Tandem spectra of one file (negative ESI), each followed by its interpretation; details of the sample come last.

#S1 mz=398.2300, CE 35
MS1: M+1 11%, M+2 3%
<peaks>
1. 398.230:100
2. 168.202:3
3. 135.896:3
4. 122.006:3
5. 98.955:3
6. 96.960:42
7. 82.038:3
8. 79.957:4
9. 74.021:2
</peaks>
The ion is C18H37O7S-. Likely class: Organic sulfuric acids and derivatives. The selected precursor is its M+1 isotope peak. Observed at 655 s.

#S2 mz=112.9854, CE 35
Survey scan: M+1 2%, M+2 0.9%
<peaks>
1. 68.995:100 <CF3->
</peaks>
[M-H]- of C2HF3O2, probably Trifluoroacetic acid, O=C(O)C(F)(F)F. Likely class: Carboxylic acids and derivatives. A better scan would help confirm this. Observed at 652 s.
Chance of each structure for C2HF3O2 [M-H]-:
- Trifluoroacetic acid, O=C(O)C(F)(F)F: 77%
- not listed: 23%

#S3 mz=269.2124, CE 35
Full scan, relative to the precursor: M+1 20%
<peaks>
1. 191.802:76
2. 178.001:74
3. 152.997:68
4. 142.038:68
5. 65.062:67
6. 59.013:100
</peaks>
Best ion formula, uncertain: C16H29O3-. Much of the strong signal is not assigned to this ion. Observed at 648 s.

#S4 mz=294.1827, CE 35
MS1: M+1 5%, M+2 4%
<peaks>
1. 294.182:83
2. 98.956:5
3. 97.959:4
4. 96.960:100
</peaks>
[M-H]- of C14H30O4S; a weak lead is 11-methyltridecyl hydrogen sulfate, CCC(C)CCCCCCCCCCOS(=O)(=O)O or something close to it. Likely class: Organic sulfuric acids and derivatives. The selected precursor is its M+1 isotope peak. Observed at 660 s.

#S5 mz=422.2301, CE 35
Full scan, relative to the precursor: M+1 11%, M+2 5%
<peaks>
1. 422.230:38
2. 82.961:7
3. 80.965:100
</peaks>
[M-H]- of C20H38O7S; best candidate, uncertain: Docusate, CCCCC(CC)COC(=O)CC(C(=O)OCC(CC)CCCC)S(=O)(=O)O. Likely class: Fatty Acyls. The selected precursor is its M+1 isotope peak. Observed at 653 s.

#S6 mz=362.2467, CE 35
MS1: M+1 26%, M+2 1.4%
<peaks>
1. 362.246:100 <C18H37NO4P- (precursor)>
2. 140.011:29 <C2H7NO4P->
3. 78.959:90 <O3P->
</peaks>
Best ion formula, uncertain: C18H37NO4P-. Observed at 648 s.

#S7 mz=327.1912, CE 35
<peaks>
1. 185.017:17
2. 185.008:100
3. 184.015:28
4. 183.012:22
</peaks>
The ion is C18H29O3S-. The selected precursor is its M+2 isotope peak. The spectrum may be mixed. Observed at 664 s.

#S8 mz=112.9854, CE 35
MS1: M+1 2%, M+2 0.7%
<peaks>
1. 68.995:100 <CF3->
</peaks>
[M-H]- of C2HF3O2, probably Trifluoroacetic acid, O=C(O)C(F)(F)F. Likely class: Carboxylic acids and derivatives. Observed at 647 s.
Chance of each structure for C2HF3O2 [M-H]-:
- Trifluoroacetic acid, O=C(O)C(F)(F)F: 81%
- not listed: 19%

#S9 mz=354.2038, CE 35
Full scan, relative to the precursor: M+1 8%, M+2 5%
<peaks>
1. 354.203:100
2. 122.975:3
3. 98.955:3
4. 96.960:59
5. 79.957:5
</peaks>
Ion C16H33O6S-, likely [M-H]- of C16H34O6S; structure open. Likely class: Organic sulfuric acids and derivatives. The selected precursor is its M+1 isotope peak. Observed at 646 s.

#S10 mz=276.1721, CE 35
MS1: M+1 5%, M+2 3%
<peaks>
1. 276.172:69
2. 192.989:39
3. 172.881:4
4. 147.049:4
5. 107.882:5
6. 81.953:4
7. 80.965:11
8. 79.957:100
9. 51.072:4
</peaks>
[M-H]- of C14H28O3S; a weak lead is tetradec-1-ene-1-sulfonic acid, CCCCCCCCCCCCC=CS(=O)(=O)O or something close to it. Likely class: Organic sulfonic acids and derivatives. The selected precursor is its M+1 isotope peak. Observed at 648 s.

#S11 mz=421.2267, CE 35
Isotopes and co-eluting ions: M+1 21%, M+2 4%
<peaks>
1. 421.226:39 <C20H37O7S- (precursor)>
2. 80.965:100 <HO3S->
</peaks>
Likely Docusate, CCCCC(CC)COC(=O)CC(C(=O)OCC(CC)CCCC)S(=O)(=O)O or a close isomer (C20H38O7S, [M-H]-). Likely class: Fatty Acyls. A better scan would help confirm this. Observed at 651 s.
Chance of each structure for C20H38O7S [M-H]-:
- Docusate, CCCCC(CC)COC(=O)CC(C(=O)OCC(CC)CCCC)S(=O)(=O)O: 46%
- 1,4-dioctoxy-1,4-dioxobutane-2-sulfonic acid, CCCCCCCCOC(=O)CC(C(=O)OCCCCCCCC)S(=O)(=O)O: 9%
- CC(COC(=O)CC(C(=O)OCC(C)CC(C)(C)C)S(=O)(=O)O)CC(C)(C)C: 6%
- 1,4-di(octan-3-yloxy)-1,4-dioxobutane-2-sulfonic acid, CCCCCC(CC)OC(=O)CC(C(=O)OC(CC)CCCCC)S(=O)(=O)O: 4%
- 2,3-bis(2-ethylhexyl)-2-sulfobutanedioic acid, CCCCC(CC)CC(C(=O)O)C(CC(CC)CCCC)(C(=O)O)S(=O)(=O)O: 3%
- not listed: 32%

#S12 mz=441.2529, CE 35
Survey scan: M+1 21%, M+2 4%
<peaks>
1. 441.252:100 <C20H41O8S- (precursor)>
2. 316.983:3
3. 311.168:2 <C17H27O3S->
4. 122.975:3 <C2H3O4S->
5. 96.960:30 <HO4S->
6. 79.957:3
</peaks>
[M-H]- of C20H42O8S; a weak lead is CCCCCCCCCCCCOCCOCCOCCOCCOS(=O)(=O)O or something close to it. Likely class: Organic sulfuric acids and derivatives. Observed at 658 s.
Chance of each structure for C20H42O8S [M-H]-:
- CCCCCCCCCCCCOCCOCCOCCOCCOS(=O)(=O)O: 57%
- not listed: 43%

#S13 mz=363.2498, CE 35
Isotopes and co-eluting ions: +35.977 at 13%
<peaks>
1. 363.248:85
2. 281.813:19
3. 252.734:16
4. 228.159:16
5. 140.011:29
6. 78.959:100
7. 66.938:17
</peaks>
The ion is C18H37NO4P-. The selected precursor is its M+1 isotope peak. Observed at 650 s.

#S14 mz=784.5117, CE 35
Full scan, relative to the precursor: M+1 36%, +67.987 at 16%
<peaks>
1. 716.523:45 <C39H75NO8P->
2. 281.248:100 <C18H33O2->
3. 255.233:56 <C16H31O2->
4. 253.217:13 <C16H29O2->
5. 140.011:5
</peaks>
A weak lead: PE 34:1, C39H76NO8P, [M-H+HCOONa]-. This ion alone may not settle the call. Observed at 659 s.

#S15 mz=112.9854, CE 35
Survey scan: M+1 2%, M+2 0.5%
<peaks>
1. 68.995:100 <CF3->
</peaks>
[M-H]- of C2HF3O2, probably Trifluoroacetic acid, O=C(O)C(F)(F)F. Likely class: Carboxylic acids and derivatives. A better scan would help confirm this. Observed at 663 s.
Chance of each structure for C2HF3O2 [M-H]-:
- Trifluoroacetic acid, O=C(O)C(F)(F)F: 77%
- not listed: 23%

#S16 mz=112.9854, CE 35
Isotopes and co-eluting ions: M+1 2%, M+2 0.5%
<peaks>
1. 68.995:100 <CF3->
</peaks>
[M-H]- of C2HF3O2, probably Trifluoroacetic acid, O=C(O)C(F)(F)F. Likely class: Carboxylic acids and derivatives. A better scan would help confirm this. Observed at 658 s.
Chance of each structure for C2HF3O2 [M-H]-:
- Trifluoroacetic acid, O=C(O)C(F)(F)F: 77%
- not listed: 23%

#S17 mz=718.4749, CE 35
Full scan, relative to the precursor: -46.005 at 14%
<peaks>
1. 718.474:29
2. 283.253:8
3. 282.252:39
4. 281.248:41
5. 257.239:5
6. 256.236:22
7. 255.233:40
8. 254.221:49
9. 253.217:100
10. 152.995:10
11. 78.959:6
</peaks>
The ion is C38H70O10P-. Likely class: Glycerophospholipids. The selected precursor is its M+1 isotope peak. Observed at 655 s.

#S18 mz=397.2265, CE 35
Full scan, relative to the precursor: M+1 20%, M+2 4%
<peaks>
1. 397.226:100 <C18H37O7S- (precursor)>
2. 122.975:3 <C2H3O4S->
3. 96.960:40 <HO4S->
4. 79.957:4
</peaks>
[M-H]- of C18H38O7S; a weak lead is 2-[2-(2-dodecoxyethoxy)ethoxy]ethyl hydrogen sulfate, CCCCCCCCCCCCOCCOCCOCCOS(=O)(=O)O or something close to it. Likely class: Organic sulfuric acids and derivatives. Observed at 652 s.
Chance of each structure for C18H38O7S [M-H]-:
- 2-[2-(2-dodecoxyethoxy)ethoxy]ethyl hydrogen sulfate, CCCCCCCCCCCCOCCOCCOCCOS(=O)(=O)O: 59%
- not listed: 41%

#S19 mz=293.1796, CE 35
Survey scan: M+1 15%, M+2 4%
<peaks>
1. 293.179:95 <C14H29O4S- (precursor)>
2. 96.960:100 <HO4S->
</peaks>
Ion C14H29O4S-, likely [M-H]- of C14H30O4S; structure open. Likely class: Organic sulfuric acids and derivatives. Observed at 658 s.
Chance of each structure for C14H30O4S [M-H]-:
- Myristyl sulfate, CCCCCCCCCCCCCCOS(=O)(=O)O: 30%
- sodium-tetradecyl-sulfate, CCCCC(CC)CCC(CC(C)C)OS(=O)(=O)O: 11%
- not listed: 59%

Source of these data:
Organism or sample type: Vibrio cholerae
Instrument: Thermo Fusion Orbitrap
Method: rp neg
Strain: N16961 background
Material: bacterial cells
Sample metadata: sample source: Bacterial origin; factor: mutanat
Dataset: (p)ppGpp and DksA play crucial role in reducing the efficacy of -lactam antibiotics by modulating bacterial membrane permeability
